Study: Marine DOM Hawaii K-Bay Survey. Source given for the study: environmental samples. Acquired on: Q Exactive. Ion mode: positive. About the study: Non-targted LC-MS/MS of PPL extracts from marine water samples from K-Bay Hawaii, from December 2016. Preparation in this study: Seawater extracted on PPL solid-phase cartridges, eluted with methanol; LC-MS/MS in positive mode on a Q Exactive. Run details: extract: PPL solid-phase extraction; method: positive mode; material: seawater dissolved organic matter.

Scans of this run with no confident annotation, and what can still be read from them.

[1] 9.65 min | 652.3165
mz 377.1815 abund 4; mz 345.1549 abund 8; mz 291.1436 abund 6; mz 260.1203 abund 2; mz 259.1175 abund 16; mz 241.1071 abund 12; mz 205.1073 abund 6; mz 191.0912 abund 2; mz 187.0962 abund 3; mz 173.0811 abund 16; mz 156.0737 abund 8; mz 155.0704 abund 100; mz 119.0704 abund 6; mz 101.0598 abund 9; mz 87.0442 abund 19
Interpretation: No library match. No confident formula. Fragments with one fitting formula: 119.0704 C5H11O3+, 87.0442 C4H7O2+.

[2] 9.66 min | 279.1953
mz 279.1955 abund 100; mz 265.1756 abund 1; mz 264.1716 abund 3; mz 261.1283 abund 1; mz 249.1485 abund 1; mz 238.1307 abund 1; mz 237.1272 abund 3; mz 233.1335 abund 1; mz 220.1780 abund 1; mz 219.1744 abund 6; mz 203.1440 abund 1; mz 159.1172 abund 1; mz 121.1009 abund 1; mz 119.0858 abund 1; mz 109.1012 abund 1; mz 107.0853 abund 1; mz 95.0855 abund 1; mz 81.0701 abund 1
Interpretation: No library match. No confident formula. Fragments with one fitting formula: 159.1172 C12H15+, 121.1009 C9H13+, 119.0858 C9H11+, 109.1012 C8H13+, 107.0853 C8H11+, 95.0855 C7H11+, 81.0701 C6H9+.

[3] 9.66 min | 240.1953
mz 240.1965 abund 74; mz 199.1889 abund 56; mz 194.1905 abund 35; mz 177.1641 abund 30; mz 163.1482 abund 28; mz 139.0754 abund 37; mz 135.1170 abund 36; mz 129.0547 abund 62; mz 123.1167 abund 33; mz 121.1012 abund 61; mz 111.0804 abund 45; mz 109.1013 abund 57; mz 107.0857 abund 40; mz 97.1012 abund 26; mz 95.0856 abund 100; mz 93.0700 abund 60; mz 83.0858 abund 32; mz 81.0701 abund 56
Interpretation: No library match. No confident formula. Fragments with one fitting formula: 163.1482 C12H19+, 135.1170 C10H15+, 123.1167 C9H15+, 121.1012 C9H13+, 109.1013 C8H13+, 107.0857 C8H11+, 97.1012 C7H13+, 95.0856 C7H11+, 93.0700 C7H9+, 83.0858 C6H11+, 81.0701 C6H9+.

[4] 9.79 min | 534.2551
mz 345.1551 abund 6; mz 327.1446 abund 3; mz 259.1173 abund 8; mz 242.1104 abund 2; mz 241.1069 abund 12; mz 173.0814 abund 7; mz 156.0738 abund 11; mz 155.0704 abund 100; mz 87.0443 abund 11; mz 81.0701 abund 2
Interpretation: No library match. No confident formula. Fragments with one fitting formula: 87.0443 C4H7O2+.

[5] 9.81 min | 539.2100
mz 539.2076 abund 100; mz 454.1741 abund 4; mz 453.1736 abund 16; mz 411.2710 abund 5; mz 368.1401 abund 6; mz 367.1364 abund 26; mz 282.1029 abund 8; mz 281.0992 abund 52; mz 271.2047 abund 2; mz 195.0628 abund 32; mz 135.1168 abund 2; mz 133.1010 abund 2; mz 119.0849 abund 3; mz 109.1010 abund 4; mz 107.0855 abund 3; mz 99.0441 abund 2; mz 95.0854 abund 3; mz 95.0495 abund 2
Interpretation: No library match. No confident formula. Fragments with one fitting formula: 109.1010 C8H13+, 107.0855 C8H11+, 95.0854 C7H11+.

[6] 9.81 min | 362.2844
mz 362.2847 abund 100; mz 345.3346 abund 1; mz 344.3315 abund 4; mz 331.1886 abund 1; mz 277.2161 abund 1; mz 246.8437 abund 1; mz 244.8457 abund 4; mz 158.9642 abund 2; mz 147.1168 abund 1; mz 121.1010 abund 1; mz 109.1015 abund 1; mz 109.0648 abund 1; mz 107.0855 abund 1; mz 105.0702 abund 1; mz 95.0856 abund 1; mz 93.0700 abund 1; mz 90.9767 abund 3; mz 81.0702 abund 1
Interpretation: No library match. No confident formula. Fragments with one fitting formula: 147.1168 C11H15+, 121.1010 C9H13+, 109.1015 C8H13+, 107.0855 C8H11+, 105.0702 C8H9+, 95.0856 C7H11+, 93.0700 C7H9+, 81.0702 C6H9+.

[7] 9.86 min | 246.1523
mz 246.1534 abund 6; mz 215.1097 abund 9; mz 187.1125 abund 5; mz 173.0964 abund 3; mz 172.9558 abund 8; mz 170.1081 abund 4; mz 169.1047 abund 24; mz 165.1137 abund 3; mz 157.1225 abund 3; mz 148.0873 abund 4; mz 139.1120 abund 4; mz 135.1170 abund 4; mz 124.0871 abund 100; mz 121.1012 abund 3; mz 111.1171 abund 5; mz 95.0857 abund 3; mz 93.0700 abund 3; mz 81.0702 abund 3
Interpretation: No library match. No confident formula.

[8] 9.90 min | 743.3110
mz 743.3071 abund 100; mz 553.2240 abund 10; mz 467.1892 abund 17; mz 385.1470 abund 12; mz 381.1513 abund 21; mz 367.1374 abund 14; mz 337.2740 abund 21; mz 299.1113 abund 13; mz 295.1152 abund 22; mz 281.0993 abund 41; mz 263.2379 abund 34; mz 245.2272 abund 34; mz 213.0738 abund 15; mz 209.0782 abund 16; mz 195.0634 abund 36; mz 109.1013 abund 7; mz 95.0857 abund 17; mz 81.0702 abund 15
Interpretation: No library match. No confident formula. Fragments with one fitting formula: 109.1013 C8H13+, 95.0857 C7H11+, 81.0702 C6H9+.

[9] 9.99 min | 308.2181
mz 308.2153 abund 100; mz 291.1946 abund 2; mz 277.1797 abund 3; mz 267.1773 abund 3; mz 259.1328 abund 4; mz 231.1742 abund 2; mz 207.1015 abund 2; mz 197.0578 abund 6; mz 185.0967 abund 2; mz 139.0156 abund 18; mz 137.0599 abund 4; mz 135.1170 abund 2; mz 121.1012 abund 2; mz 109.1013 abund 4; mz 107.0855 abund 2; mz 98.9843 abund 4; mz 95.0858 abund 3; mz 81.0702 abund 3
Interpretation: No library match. No confident formula. Fragments with one fitting formula: 109.1013 C8H13+, 107.0855 C8H11+, 95.0858 C7H11+, 81.0702 C6H9+.

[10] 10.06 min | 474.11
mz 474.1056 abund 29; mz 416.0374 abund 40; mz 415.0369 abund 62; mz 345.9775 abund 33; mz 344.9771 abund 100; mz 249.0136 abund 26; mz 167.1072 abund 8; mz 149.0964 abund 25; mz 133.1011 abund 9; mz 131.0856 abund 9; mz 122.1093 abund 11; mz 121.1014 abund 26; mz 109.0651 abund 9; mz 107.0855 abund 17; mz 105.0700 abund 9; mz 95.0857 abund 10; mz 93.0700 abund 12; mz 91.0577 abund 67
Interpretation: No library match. No confident formula. Fragments with one fitting formula: 133.1011 C10H13+, 131.0856 C10H11+, 121.1014 C9H13+, 107.0855 C8H11+, 105.0700 C8H9+, 95.0857 C7H11+, 93.0700 C7H9+.

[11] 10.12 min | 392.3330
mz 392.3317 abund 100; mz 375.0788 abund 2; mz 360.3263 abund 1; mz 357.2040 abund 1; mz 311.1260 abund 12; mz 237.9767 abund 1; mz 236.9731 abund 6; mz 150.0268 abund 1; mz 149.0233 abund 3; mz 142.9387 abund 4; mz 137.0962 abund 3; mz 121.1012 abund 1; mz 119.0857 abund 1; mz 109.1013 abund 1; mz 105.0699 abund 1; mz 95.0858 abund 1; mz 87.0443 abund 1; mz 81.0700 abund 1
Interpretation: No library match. No confident formula. Fragments with one fitting formula: 121.1012 C9H13+, 119.0857 C9H11+, 109.1013 C8H13+, 105.0699 C8H9+, 95.0858 C7H11+, 87.0443 C4H7O2+, 81.0700 C6H9+.

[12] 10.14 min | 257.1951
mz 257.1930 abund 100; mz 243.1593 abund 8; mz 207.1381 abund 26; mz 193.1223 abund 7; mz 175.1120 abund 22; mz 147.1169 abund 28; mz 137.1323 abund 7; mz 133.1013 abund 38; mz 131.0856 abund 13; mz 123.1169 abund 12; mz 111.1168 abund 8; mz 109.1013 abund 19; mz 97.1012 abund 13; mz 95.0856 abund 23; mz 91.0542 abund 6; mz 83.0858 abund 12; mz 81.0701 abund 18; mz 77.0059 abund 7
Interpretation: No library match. No confident formula. Fragments with one fitting formula: 137.1323 C10H17+, 123.1169 C9H15+, 111.1168 C8H15+, 109.1013 C8H13+, 97.1012 C7H13+, 95.0856 C7H11+, 83.0858 C6H11+, 81.0701 C6H9+.

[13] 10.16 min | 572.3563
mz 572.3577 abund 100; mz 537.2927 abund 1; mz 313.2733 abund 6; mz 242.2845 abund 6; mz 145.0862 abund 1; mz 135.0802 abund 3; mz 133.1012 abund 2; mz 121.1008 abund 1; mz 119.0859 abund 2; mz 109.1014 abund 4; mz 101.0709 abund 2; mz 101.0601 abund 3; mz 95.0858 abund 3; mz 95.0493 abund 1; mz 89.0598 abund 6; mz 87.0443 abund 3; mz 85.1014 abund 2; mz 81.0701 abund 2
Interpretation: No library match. No confident formula. Fragments with one fitting formula: 133.1012 C10H13+, 121.1008 C9H13+, 119.0859 C9H11+, 109.1014 C8H13+, 101.0709 C4H9N2O+, 95.0858 C7H11+, 89.0598 C4H9O2+, 87.0443 C4H7O2+, 85.1014 C6H13+, 81.0701 C6H9+. Often a marker: 89.0598 (polyethylene glycol unit); isomers are possible.

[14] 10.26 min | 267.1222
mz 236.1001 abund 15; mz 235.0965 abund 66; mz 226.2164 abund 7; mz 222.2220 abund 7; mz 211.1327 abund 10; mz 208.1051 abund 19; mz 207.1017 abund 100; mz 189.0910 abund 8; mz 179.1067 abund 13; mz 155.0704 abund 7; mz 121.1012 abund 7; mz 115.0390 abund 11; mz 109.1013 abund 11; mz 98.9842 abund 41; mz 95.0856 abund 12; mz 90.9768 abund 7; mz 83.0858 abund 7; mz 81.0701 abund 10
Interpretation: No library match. No confident formula. Fragments with one fitting formula: 121.1012 C9H13+, 115.0390 C5H7O3+, 109.1013 C8H13+, 95.0856 C7H11+, 83.0858 C6H11+, 81.0701 C6H9+.

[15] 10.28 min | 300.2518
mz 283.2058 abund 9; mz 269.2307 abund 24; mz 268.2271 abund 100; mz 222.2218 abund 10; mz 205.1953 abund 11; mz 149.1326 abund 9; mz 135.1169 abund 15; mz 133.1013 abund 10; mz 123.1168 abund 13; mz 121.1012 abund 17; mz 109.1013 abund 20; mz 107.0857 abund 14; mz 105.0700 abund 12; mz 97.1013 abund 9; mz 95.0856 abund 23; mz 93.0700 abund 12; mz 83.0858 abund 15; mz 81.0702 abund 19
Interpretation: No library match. No confident formula. Fragments with one fitting formula: 123.1168 C9H15+, 109.1013 C8H13+, 97.1013 C7H13+, 95.0856 C7H11+, 93.0700 C7H9+, 83.0858 C6H11+, 81.0702 C6H9+.

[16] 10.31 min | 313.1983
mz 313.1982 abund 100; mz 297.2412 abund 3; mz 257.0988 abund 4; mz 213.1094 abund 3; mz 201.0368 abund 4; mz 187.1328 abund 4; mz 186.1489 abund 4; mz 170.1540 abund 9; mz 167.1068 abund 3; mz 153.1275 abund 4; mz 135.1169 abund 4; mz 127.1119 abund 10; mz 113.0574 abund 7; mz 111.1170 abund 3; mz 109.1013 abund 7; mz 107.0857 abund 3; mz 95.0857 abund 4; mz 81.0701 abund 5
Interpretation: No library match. No confident formula. Fragments with one fitting formula: 135.1169 C10H15+, 111.1170 C8H15+, 109.1013 C8H13+, 107.0857 C8H11+, 95.0857 C7H11+, 81.0701 C6H9+.

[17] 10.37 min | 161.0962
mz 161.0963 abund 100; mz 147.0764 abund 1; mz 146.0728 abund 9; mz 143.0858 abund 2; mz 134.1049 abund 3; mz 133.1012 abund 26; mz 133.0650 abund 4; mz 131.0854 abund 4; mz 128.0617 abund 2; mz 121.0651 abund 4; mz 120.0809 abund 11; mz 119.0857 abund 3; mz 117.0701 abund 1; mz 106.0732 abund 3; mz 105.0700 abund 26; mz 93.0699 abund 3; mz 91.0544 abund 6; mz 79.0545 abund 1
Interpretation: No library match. No confident formula. Fragments with one fitting formula: 143.0858 C11H11+, 133.1012 C10H13+, 131.0854 C10H11+, 120.0809 C8H10N+, 119.0857 C9H11+, 105.0700 C8H9+, 93.0699 C7H9+, 91.0544 C7H7+. Often a marker: 120.0809 (phenylalanine immonium), 91.0544 (benzyl or tropylium); isomers are possible.

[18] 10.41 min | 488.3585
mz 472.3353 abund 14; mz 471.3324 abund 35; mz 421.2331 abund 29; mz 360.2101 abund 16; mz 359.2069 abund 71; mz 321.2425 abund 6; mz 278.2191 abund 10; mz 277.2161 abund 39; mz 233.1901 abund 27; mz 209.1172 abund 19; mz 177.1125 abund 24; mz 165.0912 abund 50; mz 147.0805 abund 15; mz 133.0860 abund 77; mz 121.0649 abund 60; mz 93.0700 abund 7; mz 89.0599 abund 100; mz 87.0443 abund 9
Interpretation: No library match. No confident formula. Fragments with one fitting formula: 93.0700 C7H9+, 89.0599 C4H9O2+, 87.0443 C4H7O2+. Often a marker: 89.0599 (polyethylene glycol unit); isomers are possible.

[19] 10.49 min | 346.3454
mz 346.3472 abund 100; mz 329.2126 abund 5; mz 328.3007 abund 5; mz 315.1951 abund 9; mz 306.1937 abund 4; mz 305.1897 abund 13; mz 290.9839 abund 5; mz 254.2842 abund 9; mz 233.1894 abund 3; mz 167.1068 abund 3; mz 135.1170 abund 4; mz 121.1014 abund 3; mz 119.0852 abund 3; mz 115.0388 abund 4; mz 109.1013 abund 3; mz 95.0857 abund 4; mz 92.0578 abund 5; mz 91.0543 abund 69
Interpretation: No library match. No confident formula. Fragments with one fitting formula: 135.1170 C10H15+, 115.0388 C5H7O3+, 95.0857 C7H11+, 91.0543 C7H7+. Often a marker: 91.0543 (benzyl or tropylium); isomers are possible.

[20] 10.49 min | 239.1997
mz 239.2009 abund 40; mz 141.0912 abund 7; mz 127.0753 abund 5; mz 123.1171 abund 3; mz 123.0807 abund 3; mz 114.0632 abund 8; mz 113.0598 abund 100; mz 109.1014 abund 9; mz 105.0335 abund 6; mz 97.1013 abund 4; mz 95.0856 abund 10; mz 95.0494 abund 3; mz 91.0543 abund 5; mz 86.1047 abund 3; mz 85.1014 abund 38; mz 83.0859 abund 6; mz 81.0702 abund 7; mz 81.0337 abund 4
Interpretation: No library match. No confident formula. Fragments with one fitting formula: 109.1014 C8H13+, 95.0856 C7H11+, 85.1014 C6H13+, 83.0859 C6H11+, 81.0702 C6H9+.

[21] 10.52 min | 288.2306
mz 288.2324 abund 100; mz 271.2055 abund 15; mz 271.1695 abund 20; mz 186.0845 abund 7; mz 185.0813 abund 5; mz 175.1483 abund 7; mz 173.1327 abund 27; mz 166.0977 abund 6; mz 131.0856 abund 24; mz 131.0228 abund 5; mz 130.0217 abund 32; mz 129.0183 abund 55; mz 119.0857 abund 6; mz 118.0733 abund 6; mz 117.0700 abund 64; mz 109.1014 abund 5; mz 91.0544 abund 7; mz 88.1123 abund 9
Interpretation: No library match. No confident formula. Fragments with one fitting formula: 173.1327 C13H17+, 131.0856 C10H11+, 119.0857 C9H11+, 117.0700 C9H9+, 109.1014 C8H13+, 91.0544 C7H7+, 88.1123 C5H14N+.

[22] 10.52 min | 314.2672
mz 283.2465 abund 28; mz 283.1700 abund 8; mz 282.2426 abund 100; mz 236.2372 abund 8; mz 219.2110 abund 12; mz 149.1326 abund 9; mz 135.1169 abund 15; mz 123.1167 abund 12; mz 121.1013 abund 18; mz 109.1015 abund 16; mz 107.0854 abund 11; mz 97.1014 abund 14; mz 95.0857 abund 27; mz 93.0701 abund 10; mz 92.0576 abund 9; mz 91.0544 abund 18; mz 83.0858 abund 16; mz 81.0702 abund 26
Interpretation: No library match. No confident formula. Fragments with one fitting formula: 123.1167 C9H15+, 109.1015 C8H13+, 107.0854 C8H11+, 97.1014 C7H13+, 95.0857 C7H11+, 93.0701 C7H9+, 91.0544 C7H7+, 83.0858 C6H11+, 81.0702 C6H9+. Often a marker: 91.0544 (benzyl or tropylium); isomers are possible.

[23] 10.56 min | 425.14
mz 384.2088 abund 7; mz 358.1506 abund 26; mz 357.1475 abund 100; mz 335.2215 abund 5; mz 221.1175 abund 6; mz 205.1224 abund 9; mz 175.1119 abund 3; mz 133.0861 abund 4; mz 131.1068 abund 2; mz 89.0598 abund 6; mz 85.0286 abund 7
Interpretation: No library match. No confident formula. Fragments with one fitting formula: 89.0598 C4H9O2+, 85.0286 C4H5O2+.

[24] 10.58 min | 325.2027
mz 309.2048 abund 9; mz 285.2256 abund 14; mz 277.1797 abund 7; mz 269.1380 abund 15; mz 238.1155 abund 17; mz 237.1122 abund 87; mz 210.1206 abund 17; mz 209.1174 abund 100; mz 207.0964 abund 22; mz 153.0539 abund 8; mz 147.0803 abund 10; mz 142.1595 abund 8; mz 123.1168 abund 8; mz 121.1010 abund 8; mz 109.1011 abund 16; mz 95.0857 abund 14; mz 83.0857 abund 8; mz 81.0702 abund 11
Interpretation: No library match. No confident formula. Fragments with one fitting formula: 142.1595 C9H20N+, 123.1168 C9H15+, 121.1010 C9H13+, 109.1011 C8H13+, 95.0857 C7H11+, 83.0857 C6H11+, 81.0702 C6H9+.

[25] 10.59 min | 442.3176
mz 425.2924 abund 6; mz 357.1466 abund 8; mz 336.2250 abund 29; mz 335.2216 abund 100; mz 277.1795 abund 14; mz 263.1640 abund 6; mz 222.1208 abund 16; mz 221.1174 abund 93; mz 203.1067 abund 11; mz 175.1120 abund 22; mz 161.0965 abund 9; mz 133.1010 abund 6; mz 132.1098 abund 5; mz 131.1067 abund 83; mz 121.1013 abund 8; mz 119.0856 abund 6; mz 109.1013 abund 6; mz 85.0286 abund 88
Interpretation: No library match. No confident formula. Fragments with one fitting formula: 133.1010 C10H13+, 121.1013 C9H13+, 119.0856 C9H11+, 109.1013 C8H13+, 85.0286 C4H5O2+.
